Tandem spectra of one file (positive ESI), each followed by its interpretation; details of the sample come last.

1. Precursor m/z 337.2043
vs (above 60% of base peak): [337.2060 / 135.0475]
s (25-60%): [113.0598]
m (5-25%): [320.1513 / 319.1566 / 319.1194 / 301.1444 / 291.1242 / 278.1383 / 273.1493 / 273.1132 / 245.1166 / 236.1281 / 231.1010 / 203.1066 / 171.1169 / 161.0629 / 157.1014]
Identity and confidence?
Small ions: 171.1169 C13H15+, 157.1014 C12H13+, 113.0598 C6H9O2+. Formula: undetermined. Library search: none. Retention time: 5.0 min.

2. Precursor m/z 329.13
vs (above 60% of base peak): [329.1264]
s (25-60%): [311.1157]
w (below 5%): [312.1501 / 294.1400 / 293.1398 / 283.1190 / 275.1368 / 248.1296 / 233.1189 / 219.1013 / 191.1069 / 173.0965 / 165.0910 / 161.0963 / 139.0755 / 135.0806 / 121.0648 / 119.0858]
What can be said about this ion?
Small ions: 139.0755 C8H11O2+, 135.0806 C9H11O+, 121.0648 C8H9O+, 119.0858 C9H11+. Formula: undetermined. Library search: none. Retention time: 5.2 min.

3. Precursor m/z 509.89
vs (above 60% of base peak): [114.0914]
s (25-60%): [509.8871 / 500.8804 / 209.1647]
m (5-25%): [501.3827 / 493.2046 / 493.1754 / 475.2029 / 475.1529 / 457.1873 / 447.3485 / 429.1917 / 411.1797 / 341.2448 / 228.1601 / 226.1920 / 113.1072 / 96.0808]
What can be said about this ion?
Small ions: 114.0914 C6H12NO+, 113.1072 C6H13N2+, 96.0808 C6H10N+. Formula: undetermined. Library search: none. Retention time: 5.8 min.

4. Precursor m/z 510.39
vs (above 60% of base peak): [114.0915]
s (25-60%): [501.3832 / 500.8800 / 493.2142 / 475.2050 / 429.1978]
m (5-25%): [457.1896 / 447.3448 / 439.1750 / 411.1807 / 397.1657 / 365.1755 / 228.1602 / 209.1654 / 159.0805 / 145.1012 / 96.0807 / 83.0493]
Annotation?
Small ions: 145.1012 C11H13+, 114.0915 C6H12NO+, 96.0807 C6H10N+, 83.0493 C5H7O+. Formula: undetermined. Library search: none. Retention time: 5.8 min.

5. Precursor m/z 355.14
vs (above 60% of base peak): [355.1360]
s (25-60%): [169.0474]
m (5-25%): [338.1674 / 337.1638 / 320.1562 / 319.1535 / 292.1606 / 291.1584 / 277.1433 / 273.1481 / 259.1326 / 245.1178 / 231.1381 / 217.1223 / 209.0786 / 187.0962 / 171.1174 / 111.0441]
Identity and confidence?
Small ions: 111.0441 C6H7O2+. Formula: undetermined. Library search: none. Retention time: 6.2 min.

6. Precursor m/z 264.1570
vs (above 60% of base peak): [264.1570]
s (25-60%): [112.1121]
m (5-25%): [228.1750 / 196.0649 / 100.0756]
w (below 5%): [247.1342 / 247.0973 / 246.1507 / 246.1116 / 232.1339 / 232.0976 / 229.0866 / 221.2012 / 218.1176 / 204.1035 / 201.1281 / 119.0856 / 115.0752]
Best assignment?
Small ions: 115.0752 C6H11O2+, 112.1121 C7H14N+, 100.0756 C5H10NO+. Formula: undetermined. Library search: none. Retention time: 6.4 min.

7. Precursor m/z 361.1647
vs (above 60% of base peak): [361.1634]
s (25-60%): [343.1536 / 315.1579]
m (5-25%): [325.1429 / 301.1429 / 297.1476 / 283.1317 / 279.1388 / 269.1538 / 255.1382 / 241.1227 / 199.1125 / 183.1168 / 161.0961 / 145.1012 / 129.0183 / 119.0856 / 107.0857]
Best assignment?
Small ions: 145.1012 C11H13+, 129.0183 C5H5O4+, 119.0856 C9H11+, 107.0857 C8H11+. Formula: undetermined. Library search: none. Retention time: 6.4 min.

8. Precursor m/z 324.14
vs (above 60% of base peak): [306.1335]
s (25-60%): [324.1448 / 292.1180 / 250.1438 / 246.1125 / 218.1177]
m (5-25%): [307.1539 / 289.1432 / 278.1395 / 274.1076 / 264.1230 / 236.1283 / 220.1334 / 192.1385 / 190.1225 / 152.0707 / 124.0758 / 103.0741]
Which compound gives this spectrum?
Likely calcium adduct ion: CaC11H28N2O4S+. Retention time: 6.5 min.

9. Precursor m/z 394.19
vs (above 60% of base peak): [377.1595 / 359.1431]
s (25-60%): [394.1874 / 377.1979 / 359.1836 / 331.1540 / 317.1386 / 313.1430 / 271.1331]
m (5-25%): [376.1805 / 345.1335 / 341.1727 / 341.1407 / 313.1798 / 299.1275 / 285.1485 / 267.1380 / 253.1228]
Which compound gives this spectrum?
Formula: undetermined. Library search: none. Retention time: 6.6 min.

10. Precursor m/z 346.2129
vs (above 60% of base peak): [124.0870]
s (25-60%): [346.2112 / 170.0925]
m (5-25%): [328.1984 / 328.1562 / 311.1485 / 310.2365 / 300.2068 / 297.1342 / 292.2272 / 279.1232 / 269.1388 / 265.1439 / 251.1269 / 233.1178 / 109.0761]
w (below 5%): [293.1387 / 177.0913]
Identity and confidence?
Small ions: 170.0925 C7H12N3O2+, 124.0870 C6H10N3+, 109.0761 C6H9N2+. Formula: undetermined. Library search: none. Retention time: 6.7 min.

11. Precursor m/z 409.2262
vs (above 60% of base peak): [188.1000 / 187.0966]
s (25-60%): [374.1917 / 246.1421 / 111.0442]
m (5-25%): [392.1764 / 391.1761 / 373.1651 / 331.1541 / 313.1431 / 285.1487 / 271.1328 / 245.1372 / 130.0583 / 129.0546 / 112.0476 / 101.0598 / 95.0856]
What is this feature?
Ion formula C18H34NO9+; adduct and structure open. The selected precursor is its M+1 isotope peak. Retention time: 6.7 min.

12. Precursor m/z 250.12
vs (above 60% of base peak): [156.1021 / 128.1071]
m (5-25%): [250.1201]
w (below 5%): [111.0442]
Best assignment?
Small ions: 156.1021 C8H14NO2+, 128.1071 C7H14NO+. Formula: undetermined. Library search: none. Retention time: 6.8 min.

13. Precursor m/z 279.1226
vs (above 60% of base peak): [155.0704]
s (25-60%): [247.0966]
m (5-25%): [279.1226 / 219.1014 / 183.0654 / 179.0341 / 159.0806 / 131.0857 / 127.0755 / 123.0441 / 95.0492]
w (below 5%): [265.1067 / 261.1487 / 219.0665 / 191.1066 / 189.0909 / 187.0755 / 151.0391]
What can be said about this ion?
Small ions: 155.0704 C8H11O3+, 131.0857 C10H11+, 127.0755 C7H11O2+, 123.0441 C7H7O2+, 95.0492 C6H7O+. Formula: undetermined. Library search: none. Retention time: 7.3 min.

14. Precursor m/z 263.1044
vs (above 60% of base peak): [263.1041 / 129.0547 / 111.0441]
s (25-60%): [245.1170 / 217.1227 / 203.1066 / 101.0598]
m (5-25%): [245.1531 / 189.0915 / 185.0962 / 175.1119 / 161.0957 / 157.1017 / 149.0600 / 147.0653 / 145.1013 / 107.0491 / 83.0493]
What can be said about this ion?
Small ions: 161.0957 C11H13O+, 157.1017 C12H13+, 147.0653 C6H11O4+, 145.1013 C11H13+, 129.0547 C6H9O3+, 111.0441 C6H7O2+, 107.0491 C7H7O+, 101.0598 C5H9O2+, 83.0493 C5H7O+. Formula: undetermined. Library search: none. Retention time: 7.4 min.

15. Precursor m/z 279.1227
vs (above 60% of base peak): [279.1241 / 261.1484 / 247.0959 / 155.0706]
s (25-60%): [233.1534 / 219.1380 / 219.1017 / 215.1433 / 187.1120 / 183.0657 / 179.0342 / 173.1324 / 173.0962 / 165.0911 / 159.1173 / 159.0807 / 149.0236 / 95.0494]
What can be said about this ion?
Small ions: 173.1324 C13H17+, 159.1173 C12H15+, 155.0706 C8H11O3+, 95.0494 C6H7O+. Formula: undetermined. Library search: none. Retention time: 8.0 min.

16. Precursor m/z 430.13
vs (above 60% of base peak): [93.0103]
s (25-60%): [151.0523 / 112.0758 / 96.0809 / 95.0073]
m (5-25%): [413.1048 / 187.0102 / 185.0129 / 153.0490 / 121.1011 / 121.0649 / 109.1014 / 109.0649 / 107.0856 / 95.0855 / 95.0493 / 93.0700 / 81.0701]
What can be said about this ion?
Small ions: 121.1011 C9H13+, 121.0649 C8H9O+, 112.0758 C6H10NO+, 109.1014 C8H13+, 109.0649 C7H9O+, 107.0856 C8H11+, 96.0809 C6H10N+, 95.0855 C7H11+, 95.0493 C6H7O+, 93.0700 C7H9+, 81.0701 C6H9+. Formula: undetermined. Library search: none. Retention time: 8.2 min.

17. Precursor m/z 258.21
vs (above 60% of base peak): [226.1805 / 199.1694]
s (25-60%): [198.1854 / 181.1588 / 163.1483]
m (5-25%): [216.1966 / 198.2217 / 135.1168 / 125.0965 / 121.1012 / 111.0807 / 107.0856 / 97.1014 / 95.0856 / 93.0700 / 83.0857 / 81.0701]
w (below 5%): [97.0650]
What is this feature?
Formula: undetermined. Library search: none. Retention time: 9.0 min.

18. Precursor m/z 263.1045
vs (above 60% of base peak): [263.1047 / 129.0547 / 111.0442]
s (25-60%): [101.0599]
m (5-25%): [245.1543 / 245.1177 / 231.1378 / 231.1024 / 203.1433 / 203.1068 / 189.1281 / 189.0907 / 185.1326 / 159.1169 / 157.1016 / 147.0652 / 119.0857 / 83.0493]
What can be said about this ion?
Small ions: 159.1169 C12H15+, 157.1016 C12H13+, 147.0652 C6H11O4+, 129.0547 C6H9O3+, 119.0857 C9H11+, 111.0442 C6H7O2+, 101.0599 C5H9O2+, 83.0493 C5H7O+. Formula: undetermined. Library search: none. Retention time: 9.2 min.

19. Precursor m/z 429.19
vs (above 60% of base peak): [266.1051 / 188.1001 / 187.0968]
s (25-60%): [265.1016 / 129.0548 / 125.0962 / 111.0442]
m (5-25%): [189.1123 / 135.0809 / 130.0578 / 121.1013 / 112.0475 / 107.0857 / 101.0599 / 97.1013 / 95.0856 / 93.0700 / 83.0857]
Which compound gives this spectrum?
Small ions: 135.0809 C9H11O+, 129.0548 C6H9O3+, 125.0962 C8H13O+, 121.1013 C9H13+, 111.0442 C6H7O2+, 107.0857 C8H11+, 101.0599 C5H9O2+, 97.1013 C7H13+, 95.0856 C7H11+, 93.0700 C7H9+, 83.0857 C6H11+. Formula: undetermined. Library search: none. Retention time: 9.2 min.

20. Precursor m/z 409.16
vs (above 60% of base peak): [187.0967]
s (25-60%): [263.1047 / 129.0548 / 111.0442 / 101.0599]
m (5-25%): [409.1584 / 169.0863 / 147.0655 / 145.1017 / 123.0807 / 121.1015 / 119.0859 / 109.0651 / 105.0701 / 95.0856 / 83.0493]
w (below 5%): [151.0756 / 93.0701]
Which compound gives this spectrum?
Small ions: 169.0863 C9H13O3+, 147.0655 C6H11O4+, 145.1017 C11H13+, 129.0548 C6H9O3+, 123.0807 C8H11O+, 121.1015 C9H13+, 119.0859 C9H11+, 111.0442 C6H7O2+, 109.0651 C7H9O+, 105.0701 C8H9+, 101.0599 C5H9O2+, 95.0856 C7H11+, 83.0493 C5H7O+. Formula: undetermined. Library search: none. Retention time: 9.2 min.

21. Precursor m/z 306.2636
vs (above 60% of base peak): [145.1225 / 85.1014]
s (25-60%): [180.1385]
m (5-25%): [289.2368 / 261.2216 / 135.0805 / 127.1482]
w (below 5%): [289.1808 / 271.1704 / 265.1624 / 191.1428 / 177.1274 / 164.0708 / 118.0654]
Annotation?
Small ions: 145.1225 C8H17O2+, 127.1482 C9H19+, 85.1014 C6H13+. Formula: undetermined. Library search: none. Retention time: 9.4 min.

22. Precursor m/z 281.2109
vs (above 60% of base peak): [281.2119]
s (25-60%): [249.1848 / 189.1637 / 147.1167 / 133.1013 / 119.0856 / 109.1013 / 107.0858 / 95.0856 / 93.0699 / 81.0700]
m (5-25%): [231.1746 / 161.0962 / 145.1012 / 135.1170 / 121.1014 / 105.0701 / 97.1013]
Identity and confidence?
Small ions: 147.1167 C11H15+, 135.1170 C10H15+, 133.1013 C10H13+, 121.1014 C9H13+, 119.0856 C9H11+, 109.1013 C8H13+, 107.0858 C8H11+, 105.0701 C8H9+, 97.1013 C7H13+, 95.0856 C7H11+, 93.0699 C7H9+, 81.0700 C6H9+. Formula: undetermined. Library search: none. Retention time: 10.7 min.

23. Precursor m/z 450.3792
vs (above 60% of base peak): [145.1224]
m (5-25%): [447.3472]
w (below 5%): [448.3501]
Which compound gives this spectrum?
Small ions: 145.1224 C8H17O2+. Formula: undetermined. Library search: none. Retention time: 10.8 min.

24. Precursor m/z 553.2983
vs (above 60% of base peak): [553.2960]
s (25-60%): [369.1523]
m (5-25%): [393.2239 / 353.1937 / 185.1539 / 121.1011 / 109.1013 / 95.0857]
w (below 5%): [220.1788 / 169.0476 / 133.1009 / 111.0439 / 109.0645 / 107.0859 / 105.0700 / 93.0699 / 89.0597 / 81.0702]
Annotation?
Small ions: 133.1009 C10H13+, 121.1011 C9H13+, 111.0439 C6H7O2+, 109.1013 C8H13+, 109.0645 C7H9O+, 107.0859 C8H11+, 105.0700 C8H9+, 95.0857 C7H11+, 93.0699 C7H9+, 89.0597 C4H9O2+, 81.0702 C6H9+. Formula: undetermined. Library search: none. Retention time: 10.8 min.

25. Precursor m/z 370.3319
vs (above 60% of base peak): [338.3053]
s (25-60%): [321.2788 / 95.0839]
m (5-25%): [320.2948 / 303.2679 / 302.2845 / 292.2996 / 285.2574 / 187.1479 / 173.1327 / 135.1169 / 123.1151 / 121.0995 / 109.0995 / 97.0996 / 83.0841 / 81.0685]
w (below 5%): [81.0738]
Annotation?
Small ions: 135.1169 C10H15+. Formula: undetermined. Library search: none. Retention time: 11.2 min.

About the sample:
Source given for the study: environmental samples
Mass spectrometer: Q Exactive
Extract: solid-phase extraction (PPL)
Material: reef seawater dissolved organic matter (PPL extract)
Setting: coral reef, Moorea
Data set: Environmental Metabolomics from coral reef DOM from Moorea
